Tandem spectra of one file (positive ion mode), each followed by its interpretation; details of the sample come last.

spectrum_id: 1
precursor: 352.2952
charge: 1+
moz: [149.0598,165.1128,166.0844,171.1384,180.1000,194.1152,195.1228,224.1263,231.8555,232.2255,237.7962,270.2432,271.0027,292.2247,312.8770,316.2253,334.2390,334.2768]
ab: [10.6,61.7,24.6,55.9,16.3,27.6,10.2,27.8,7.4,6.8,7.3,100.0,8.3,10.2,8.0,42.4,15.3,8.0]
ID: Best ion formula, uncertain: C20H38N3O2+. A better scan would help confirm this. It comes off at 9.7 min.

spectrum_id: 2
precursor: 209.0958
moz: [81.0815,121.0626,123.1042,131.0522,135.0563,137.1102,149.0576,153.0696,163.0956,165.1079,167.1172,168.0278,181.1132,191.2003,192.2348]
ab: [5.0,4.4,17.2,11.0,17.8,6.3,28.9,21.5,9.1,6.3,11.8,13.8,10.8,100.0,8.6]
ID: The ion is C15H13O+. A better scan would help confirm this. Much of the strong signal is not assigned to this ion. It comes off at 10.9 min.

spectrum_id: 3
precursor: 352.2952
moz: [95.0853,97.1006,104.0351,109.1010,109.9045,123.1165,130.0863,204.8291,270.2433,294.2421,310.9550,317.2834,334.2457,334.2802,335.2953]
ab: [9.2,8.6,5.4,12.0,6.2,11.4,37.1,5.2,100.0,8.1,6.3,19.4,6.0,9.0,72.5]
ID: Best ion formula, uncertain: C20H38N3O2+. A better scan would help confirm this. (p = 0.77). It comes off at 11.9 min.
Fragment ions: 95.0853: C7H11+; 97.1006: C7H13+; 109.1010: C8H13+; 123.1165: C9H15+; 130.0863: C6H12NO2+; 270.2433: C16H32NO2+ (loss of C4H6N2); 317.2834: C20H35N3+•

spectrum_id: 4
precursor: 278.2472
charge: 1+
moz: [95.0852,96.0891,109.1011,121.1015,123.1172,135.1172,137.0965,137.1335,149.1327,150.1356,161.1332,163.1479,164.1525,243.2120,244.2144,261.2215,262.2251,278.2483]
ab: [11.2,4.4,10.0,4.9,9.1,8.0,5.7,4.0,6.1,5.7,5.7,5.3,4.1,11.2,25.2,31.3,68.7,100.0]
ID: Best ion formula, uncertain: C18H32NO+. It comes off at 11.0 min.

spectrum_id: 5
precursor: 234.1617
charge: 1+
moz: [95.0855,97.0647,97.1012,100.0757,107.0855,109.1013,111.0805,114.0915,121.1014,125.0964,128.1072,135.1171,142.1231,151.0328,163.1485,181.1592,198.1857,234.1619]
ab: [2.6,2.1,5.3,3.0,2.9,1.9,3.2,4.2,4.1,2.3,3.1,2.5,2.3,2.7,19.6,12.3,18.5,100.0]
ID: Best ion formula, uncertain: C12H25ClNO+. A better scan would help confirm this. (p = 0.74). It comes off at 10.8 min.
Fragment ions: 95.0855: C7H11+; 97.0647: C6H9O+; 97.1012: C7H13+; 100.0757: C5H10NO+; 107.0855: C8H11+; 109.1013: C8H13+; 111.0805: C7H11O+; 114.0915: C6H12NO+; 121.1014: C9H13+; 125.0964: C8H13O+; 128.1072: C7H14NO+; 142.1231: C8H16NO+ (loss of C4H9Cl); 198.1857: C12H24NO+ (loss of HCl); 234.1619: C12H25ClNO+ (precursor)

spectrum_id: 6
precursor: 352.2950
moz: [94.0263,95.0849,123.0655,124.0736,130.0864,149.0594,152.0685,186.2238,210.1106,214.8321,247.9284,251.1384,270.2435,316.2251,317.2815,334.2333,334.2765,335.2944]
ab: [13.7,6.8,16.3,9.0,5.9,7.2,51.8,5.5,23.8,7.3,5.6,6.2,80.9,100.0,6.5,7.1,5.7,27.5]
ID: Best ion formula, uncertain: C20H38N3O2+. A better scan would help confirm this. It comes off at 10.8 min.

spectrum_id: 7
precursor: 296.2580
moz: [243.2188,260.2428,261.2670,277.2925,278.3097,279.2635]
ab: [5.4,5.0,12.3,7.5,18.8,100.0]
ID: The ion is C18H34NO2+. A better scan would help confirm this. Much of the strong signal is not assigned to this ion. It comes off at 11.3 min.

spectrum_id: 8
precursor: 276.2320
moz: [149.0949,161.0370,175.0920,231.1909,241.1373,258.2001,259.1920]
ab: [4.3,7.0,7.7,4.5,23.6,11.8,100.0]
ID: The ion is C18H30NO+. A better scan would help confirm this. It comes off at 11.4 min.

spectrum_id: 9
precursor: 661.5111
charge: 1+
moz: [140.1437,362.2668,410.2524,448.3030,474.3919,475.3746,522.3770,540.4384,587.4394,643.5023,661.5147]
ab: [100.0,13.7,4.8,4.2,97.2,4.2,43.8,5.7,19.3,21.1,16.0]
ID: Candidate ion formulas, none certain: C37H70N2NaO6+ 0.09. Losses from the precursor: H2O to 643.5023. By mass alone: 140.1437 C9H18N+. It comes off at 10.7 min.

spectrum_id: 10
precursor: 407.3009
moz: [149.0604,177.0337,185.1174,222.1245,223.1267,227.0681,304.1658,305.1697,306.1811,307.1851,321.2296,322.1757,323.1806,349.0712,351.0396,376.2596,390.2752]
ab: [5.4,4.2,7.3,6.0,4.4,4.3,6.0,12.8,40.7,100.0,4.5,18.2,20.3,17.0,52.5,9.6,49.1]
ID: Best ion formula, uncertain: C22H39N4O3+. A better scan would help confirm this. It comes off at 9.3 min.

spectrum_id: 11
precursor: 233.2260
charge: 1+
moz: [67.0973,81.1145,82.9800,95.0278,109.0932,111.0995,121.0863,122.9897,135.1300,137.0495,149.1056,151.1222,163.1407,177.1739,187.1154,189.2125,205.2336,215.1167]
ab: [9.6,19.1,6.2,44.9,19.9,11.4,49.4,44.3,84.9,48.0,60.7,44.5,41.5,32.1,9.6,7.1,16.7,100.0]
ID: The ion is C17H29+. A better scan would help confirm this. Much of the strong signal is not assigned to this ion. It comes off at 11.4 min.

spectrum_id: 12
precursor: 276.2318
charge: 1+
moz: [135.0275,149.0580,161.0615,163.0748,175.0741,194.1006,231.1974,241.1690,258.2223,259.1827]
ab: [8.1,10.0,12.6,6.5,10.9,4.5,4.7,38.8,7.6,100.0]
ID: The ion is C18H30NO+. A better scan would help confirm this. Much of the strong signal is not assigned to this ion. It comes off at 9.2 min.

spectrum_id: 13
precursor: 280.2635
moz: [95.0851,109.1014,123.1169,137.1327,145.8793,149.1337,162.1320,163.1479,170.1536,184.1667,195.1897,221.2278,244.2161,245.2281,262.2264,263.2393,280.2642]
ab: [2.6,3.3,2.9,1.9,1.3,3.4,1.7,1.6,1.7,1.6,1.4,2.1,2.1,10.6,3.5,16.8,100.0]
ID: Best ion formula, uncertain: C18H34NO+. It comes off at 11.0 min.

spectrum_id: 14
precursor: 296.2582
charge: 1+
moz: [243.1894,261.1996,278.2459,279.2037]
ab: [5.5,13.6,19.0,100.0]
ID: Best ion formula, uncertain: C18H34NO2+. This ion alone may not settle the call. Much of the strong signal is not assigned to this ion. It comes off at 10.3 min.

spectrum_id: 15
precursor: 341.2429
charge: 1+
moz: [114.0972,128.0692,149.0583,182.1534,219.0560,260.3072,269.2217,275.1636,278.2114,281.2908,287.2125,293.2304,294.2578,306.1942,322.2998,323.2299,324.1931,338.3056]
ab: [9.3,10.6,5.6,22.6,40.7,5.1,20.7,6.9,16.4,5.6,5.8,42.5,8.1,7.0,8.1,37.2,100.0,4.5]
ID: Best ion formula, uncertain: C18H33N2O4+. Much of the strong signal is not assigned to this ion. It comes off at 11.3 min.

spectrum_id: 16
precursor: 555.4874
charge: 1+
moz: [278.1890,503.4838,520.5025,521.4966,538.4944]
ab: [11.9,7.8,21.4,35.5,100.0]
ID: Best ion formula, uncertain: C36H63N2O2+. A better scan would help confirm this. Much of the strong signal is not assigned to this ion. It comes off at 11.4 min.

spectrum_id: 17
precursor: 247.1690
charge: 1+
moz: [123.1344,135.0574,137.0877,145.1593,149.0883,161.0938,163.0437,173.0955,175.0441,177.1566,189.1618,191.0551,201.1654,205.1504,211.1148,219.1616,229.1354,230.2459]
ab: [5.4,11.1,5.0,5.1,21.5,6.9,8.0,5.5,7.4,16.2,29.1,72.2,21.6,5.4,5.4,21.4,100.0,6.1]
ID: The ion is C16H23O2+. A better scan would help confirm this. Much of the strong signal is not assigned to this ion. It comes off at 10.5 min.

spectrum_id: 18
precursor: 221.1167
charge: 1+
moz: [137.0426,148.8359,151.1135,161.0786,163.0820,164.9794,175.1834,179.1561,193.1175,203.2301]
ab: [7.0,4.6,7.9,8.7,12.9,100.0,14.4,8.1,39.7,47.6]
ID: The ion is C13H17O3+. A better scan would help confirm this. Much of the strong signal is not assigned to this ion. It comes off at 10.2 min.

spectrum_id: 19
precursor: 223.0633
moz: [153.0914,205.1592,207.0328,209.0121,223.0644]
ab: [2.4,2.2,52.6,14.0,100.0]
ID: Likely siloxane background ion. (p = 0.95). It comes off at 11.1 min.

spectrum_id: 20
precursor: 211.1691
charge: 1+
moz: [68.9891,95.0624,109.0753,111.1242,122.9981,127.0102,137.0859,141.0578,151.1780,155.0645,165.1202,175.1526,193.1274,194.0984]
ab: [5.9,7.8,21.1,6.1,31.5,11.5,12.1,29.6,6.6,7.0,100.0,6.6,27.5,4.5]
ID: Best ion formula, uncertain: C13H23O2+. A better scan would help confirm this. Much of the strong signal is not assigned to this ion. It comes off at 10.4 min.

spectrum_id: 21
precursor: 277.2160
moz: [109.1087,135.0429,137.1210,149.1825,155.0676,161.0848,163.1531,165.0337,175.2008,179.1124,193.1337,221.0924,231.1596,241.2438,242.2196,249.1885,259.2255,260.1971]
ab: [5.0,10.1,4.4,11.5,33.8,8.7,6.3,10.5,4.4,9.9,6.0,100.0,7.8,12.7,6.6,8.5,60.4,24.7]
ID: The ion is C18H29O2+. A better scan would help confirm this. Much of the strong signal is not assigned to this ion. It comes off at 10.7 min.

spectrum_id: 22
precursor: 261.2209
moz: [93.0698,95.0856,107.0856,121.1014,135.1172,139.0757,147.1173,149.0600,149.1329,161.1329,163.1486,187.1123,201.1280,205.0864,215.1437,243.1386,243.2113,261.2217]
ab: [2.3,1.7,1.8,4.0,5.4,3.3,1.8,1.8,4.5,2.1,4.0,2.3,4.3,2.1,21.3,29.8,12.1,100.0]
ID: The ion is C18H29O+. It comes off at 9.8 min.

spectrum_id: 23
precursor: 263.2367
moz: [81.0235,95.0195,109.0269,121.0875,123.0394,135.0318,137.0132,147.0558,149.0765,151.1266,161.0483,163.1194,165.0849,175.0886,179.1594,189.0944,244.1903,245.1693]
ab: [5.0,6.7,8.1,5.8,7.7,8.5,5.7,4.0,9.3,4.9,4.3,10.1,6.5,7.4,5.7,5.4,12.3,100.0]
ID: The ion is C18H31O+. A better scan would help confirm this. Much of the strong signal is not assigned to this ion. It comes off at 11.6 min.

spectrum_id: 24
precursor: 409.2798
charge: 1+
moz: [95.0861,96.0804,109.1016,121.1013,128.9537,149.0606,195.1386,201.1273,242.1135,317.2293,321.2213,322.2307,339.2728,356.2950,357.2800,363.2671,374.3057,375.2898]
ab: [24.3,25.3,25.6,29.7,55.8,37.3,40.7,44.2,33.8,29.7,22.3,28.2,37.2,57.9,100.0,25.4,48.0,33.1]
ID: By mass alone: 121.1013 C9H13+, 109.1016 C8H13+, 96.0804 C6H10N+, 95.0861 C7H11+. It comes off at 10.3 min.

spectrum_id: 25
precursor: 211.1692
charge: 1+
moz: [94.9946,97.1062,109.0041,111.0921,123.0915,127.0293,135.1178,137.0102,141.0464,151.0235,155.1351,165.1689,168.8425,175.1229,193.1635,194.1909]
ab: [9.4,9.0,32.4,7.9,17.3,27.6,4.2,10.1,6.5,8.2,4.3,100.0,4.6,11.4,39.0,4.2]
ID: The ion is C13H23O2+. A better scan would help confirm this. Much of the strong signal is not assigned to this ion. It comes off at 11.5 min.

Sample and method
Organism: Homo sapiens
Instrument: LTQ Orbitrap Velos
Material: Calu-3 2B4 cells
Method: lipidomics, positive mode
Treatment: MERS-CoV delta4b mutant infection
Time: 12 hours
Project: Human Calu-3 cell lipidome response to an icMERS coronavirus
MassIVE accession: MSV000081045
